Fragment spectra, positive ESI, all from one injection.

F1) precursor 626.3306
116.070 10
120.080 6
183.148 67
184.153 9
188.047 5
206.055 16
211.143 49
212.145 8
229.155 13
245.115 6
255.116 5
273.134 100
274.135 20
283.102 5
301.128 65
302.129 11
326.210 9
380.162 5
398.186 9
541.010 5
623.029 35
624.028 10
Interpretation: Ion C31H44N7O7+, likely [M+H]+ of C31H43N7O7; structure open. Confidence 0.84. It comes off at 6.6 min.
Annotated peaks: m/z 116.070 C5H10NO2+; m/z 120.080 C8H10N+; m/z 183.148 C10H19N2O+; m/z 206.055 C9H8N3O3+; m/z 211.143 C11H19N2O2+; m/z 229.155 C11H21N2O3+; m/z 245.115 C11H13N6O+; m/z 255.116 C20H15+; m/z 283.102 C11H15N4O5+; m/z 326.210 C21H28NO2+

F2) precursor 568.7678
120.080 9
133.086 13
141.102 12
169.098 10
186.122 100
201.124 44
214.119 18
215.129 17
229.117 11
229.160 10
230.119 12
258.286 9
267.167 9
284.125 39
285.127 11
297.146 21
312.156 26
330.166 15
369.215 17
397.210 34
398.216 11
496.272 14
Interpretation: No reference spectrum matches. No formula scored well. Fragments with one fitting formula: 141.102 C7H13N2O+, 133.086 C6H13O3+, 120.080 C8H10N+. It comes off at 6.4 min.

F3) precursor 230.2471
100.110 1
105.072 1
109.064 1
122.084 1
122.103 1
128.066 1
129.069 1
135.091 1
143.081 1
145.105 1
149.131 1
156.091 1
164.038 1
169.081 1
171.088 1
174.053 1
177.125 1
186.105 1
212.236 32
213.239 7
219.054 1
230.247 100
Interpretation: Ion C14H32NO+, likely [M+H]+ of C14H31NO; structure open. Confidence 0.72. It comes off at 6.2 min.
Annotated peaks: m/z 212.236 C14H30N+ (H2O lost); m/z 230.247 C14H32NO+ (precursor)

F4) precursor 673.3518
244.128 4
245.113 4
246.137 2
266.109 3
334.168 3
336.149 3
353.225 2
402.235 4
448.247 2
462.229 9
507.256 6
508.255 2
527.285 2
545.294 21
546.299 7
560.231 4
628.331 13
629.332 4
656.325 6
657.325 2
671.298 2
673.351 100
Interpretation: Ion C31H50N6NaO9+, likely [M+Na]+ of C31H50N6O9; structure open. Confidence 0.75. It comes off at 6.9 min.
Annotated peaks: m/z 244.128 C10H18N3O4+; m/z 334.168 C10H25N5NaO6+; m/z 560.231 C24H35N5NaO9+; m/z 628.331 C30H47N5NaO8+ (CH3NO lost); m/z 656.325 C31H47N5NaO9+ (NH3 lost); m/z 673.351 C31H50N6NaO9+ (precursor)

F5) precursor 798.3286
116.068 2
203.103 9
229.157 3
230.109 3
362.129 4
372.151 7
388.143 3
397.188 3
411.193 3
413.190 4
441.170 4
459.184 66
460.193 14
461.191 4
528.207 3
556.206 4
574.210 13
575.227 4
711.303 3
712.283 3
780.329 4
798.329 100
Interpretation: Tentative composition C35H49N7NaO13+. This ion alone may not settle the call. Confidence 0.65. It comes off at 6.9 min.
Annotated peaks: m/z 712.283 C34H42N5O12+ (CH7N2NaO lost); m/z 798.329 C35H49N7NaO13+ (precursor)

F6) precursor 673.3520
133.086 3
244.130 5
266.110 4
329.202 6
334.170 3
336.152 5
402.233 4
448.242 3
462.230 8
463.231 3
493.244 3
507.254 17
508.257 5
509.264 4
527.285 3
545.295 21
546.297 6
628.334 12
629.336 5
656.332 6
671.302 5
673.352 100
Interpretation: Ion C31H50N6NaO9+, likely [M+Na]+ of C31H50N6O9; structure open. This scan alone may not settle the call. Confidence 0.72. It comes off at 6.9 min.
Annotated peaks: m/z 244.130 C13H19NNaO2+; m/z 462.230 C20H33N5NaO6+; m/z 628.334 C30H47N5NaO8+ (CH3NO lost); m/z 673.352 C31H50N6NaO9+ (precursor)

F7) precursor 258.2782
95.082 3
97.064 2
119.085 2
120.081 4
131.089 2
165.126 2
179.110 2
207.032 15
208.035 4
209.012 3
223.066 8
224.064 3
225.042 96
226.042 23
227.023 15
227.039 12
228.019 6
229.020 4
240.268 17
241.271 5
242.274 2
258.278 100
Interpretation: Reads as siloxane background ion. Confidence 0.95. It comes off at 6.7 min.

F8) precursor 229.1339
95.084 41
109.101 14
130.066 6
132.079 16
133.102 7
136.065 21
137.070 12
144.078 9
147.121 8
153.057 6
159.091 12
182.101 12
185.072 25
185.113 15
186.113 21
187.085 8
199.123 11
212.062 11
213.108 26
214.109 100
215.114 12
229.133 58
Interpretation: [M+H]+ of C14H16N2O; best candidate, uncertain: Aureusimine B, CC(C)c1ncc(Cc2ccccc2)[nH]c1=O. This scan alone may not settle the call. Confidence 0.67. It comes off at 6.9 min.
Possible structures for C14H16N2O [M+H]+ (probability): Aureusimine B, CC(C)c1ncc(Cc2ccccc2)[nH]c1=O, p=67%; other, p=33%
Annotated peaks: m/z 95.084 C7H11+; m/z 109.101 C8H13+; m/z 137.070 C7H9N2O+ (C7H8 lost); m/z 159.091 C10H11N2+ (C4H6O lost); m/z 199.123 C13H15N2+ (CH2O lost); m/z 214.109 C13H14N2O+•; m/z 229.133 C14H17N2O+ (precursor)

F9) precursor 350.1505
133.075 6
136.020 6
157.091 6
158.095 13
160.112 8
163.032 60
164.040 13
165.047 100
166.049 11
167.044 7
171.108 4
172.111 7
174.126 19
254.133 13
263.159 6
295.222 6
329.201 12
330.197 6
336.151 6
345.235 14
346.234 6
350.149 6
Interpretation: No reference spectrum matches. No formula scored well. Fragments with one fitting formula: 160.112 C11H14N+, 158.095 C11H12N+, 133.075 C8H9N2+. It comes off at 6.8 min.

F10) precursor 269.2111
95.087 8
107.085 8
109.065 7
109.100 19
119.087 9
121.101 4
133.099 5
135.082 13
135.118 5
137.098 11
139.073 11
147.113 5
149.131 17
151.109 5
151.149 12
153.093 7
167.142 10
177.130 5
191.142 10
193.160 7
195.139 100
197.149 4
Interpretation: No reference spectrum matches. No formula scored well. Fragments with one fitting formula: 151.149 C11H19+, 149.131 C11H17+, 109.100 C8H13+, 109.065 C7H9O+, 107.085 C8H11+. It comes off at 7.0 min.

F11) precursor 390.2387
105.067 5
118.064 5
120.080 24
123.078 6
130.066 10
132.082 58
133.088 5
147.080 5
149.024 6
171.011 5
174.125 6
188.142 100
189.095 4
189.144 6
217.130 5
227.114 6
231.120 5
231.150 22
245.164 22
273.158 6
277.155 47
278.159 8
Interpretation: Tentative composition C21H32N3O4+. Confidence 0.78. It comes off at 6.6 min.
Annotated peaks: m/z 118.064 C8H8N+; m/z 120.080 C8H10N+; m/z 147.080 C10H11O+; m/z 188.142 C13H18N+; m/z 231.150 C14H19N2O+; m/z 245.164 C15H21N2O+; m/z 273.158 C16H21N2O2+; m/z 277.155 C15H21N2O3+

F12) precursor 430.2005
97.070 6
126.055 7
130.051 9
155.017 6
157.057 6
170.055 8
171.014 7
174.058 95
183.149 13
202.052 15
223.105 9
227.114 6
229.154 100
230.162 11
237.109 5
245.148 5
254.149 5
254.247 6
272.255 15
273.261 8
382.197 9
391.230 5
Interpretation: Tentative composition C19H32N3O6S+. Class: Carboxylic acids and derivatives. This scan alone may not settle the call. Confidence 0.72. It comes off at 6.2 min.
Annotated peaks: m/z 126.055 C6H8NO2+; m/z 170.055 C6H8N3O3+; m/z 174.058 C7H12NO2S+; m/z 183.149 C10H19N2O+; m/z 202.052 C8H12NO3S+; m/z 229.154 C11H21N2O3+; m/z 237.109 C8H17N2O6+; m/z 245.148 C11H21N2O4+; m/z 254.149 C12H20N3O3+; m/z 254.247 C16H32NO+; m/z 382.197 C18H28N3O6+ (CH4S lost)

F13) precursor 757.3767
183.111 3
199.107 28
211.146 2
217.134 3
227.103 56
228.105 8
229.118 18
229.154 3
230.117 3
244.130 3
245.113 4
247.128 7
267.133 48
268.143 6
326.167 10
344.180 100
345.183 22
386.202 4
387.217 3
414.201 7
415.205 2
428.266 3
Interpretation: Tentative composition C37H53N6O11+. Confidence 0.78. It comes off at 6.8 min.
Annotated peaks: m/z 199.107 C9H15N2O3+; m/z 247.128 C10H19N2O5+; m/z 268.143 C16H18N3O+; m/z 326.167 C10H24N5O7+; m/z 344.180 C15H26N3O6+; m/z 414.201 C22H28N3O5+

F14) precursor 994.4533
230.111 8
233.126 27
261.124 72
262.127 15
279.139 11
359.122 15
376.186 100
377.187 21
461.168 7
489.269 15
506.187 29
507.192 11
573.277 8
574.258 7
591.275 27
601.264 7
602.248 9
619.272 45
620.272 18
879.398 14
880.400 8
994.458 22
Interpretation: Tentative composition C47H64N9O15+. Confidence 0.61. It comes off at 6.7 min.
Annotated peaks: m/z 233.126 C9H13N8+; m/z 279.139 C8H19N6O5+; m/z 994.458 C47H64N9O15+ (precursor)

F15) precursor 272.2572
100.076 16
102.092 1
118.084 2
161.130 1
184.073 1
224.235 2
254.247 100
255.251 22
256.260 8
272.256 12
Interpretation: Ion C16H34NO2+, likely [M+H]+ of C16H33NO2; structure open. Confidence 0.80. It comes off at 6.3 min.
Possible structures for C16H33NO2 [M+H]+ (probability): CCCCCCCCCCCCN1CCOC(O)C1 (in silico), p=11%; other, p=89%
Annotated peaks: m/z 100.076 C5H10NO+; m/z 254.247 C16H32NO+ (H2O lost); m/z 272.256 C16H34NO2+ (precursor)

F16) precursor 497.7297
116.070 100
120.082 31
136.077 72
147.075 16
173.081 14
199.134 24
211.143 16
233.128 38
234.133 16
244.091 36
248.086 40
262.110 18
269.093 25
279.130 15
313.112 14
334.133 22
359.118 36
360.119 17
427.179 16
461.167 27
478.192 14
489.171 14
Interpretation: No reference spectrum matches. No formula scored well. Fragments with one fitting formula: 147.075 C5H11N2O3+, 116.070 C5H10NO2+. It comes off at 6.2 min.

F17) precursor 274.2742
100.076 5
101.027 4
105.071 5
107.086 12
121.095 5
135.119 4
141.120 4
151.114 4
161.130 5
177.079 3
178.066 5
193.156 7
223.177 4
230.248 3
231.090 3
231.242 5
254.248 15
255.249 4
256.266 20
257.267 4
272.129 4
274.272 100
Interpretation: Tentative composition C16H36NO2+. It comes off at 6.3 min.

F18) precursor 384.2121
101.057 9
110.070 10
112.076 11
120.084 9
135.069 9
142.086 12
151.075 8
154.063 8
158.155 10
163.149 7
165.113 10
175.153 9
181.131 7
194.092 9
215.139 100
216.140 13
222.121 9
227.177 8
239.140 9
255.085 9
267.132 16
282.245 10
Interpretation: Tentative composition C18H30N3O6+. Confidence 0.63. It comes off at 6.4 min.
Annotated peaks: m/z 110.070 C5H8N3+; m/z 112.076 C6H10NO+; m/z 142.086 C7H12NO2+; m/z 151.075 C9H11O2+; m/z 194.092 C9H12N3O2+; m/z 215.139 C10H19N2O3+; m/z 239.140 C12H19N2O3+; m/z 255.085 C12H15O6+; m/z 267.132 C13H19N2O4+

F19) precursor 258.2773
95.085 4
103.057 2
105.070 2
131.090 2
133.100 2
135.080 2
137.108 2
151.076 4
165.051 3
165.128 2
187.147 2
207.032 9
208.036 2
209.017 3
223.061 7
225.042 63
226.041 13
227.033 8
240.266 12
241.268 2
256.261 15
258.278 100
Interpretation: Reads as siloxane background ion. Confidence 0.95. It comes off at 6.4 min.

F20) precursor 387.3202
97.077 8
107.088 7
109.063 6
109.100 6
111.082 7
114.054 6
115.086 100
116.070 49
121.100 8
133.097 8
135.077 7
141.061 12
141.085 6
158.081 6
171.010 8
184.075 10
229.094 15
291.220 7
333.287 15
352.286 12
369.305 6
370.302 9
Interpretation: [M+H]+ of C21H42N2O4; a weak lead is 3-hydroxyhexadecanoyl ornithine, CCCCCCCCCCCCCC(O)CC(=O)NC(CCCN)C(=O)O or something close to it. Class: Carboxylic acids and derivatives. Confidence 0.58. It comes off at 6.6 min.
Annotated peaks: m/z 114.054 C5H8NO2+; m/z 115.086 C5H11N2O+; m/z 116.070 C5H10NO2+; m/z 121.100 C9H13+; m/z 133.097 C5H13N2O2+; m/z 158.081 C7H12NO3+; m/z 333.287 C21H37N2O+ (3 H2O lost)

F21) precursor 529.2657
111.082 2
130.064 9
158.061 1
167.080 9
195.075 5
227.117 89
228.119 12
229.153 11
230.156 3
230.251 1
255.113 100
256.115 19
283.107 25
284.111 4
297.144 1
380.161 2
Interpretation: Tentative composition C27H37N4O7+. This ion alone may not settle the call. Confidence 0.65. It comes off at 6.5 min.
Annotated peaks: m/z 130.064 C9H8N+; m/z 167.080 C8H11N2O2+; m/z 195.075 C9H11N2O3+; m/z 227.117 C14H15N2O+; m/z 229.153 C11H21N2O3+; m/z 255.113 C15H15N2O2+; m/z 283.107 C16H15N2O3+

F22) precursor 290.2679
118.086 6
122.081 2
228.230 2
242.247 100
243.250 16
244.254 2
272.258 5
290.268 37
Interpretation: Ion C16H36NO3+, likely [M+H]+ of C16H35NO3; structure open. Class: Organonitrogen compounds. Confidence 0.81. It comes off at 6.2 min.
Possible structures for C16H35NO3 [M+H]+ (probability): N,N-bis(2-hydroxyethyl)dodecan-1-amine oxide, CCCCCCCCCCCC[N+]([O-])(CCO)CCO, p=46%; other, p=54%
Annotated peaks: m/z 118.086 C5H12NO2+; m/z 242.247 C15H32NO+ (CH4O2 lost); m/z 272.258 C16H34NO2+ (H2O lost); m/z 290.268 C16H36NO3+ (precursor)

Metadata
Organism or sample type: Staphylococcus aureus
Acquired on: maXis
Preparation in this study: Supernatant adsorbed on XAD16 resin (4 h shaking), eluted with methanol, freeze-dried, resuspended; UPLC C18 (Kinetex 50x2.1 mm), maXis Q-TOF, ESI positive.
Treatment: monoculture
Medium: BHI liquid medium
Strain: JE2
Material: culture supernatant XAD16 extract
Method: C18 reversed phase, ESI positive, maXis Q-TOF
Setting: anaerobic culture
Data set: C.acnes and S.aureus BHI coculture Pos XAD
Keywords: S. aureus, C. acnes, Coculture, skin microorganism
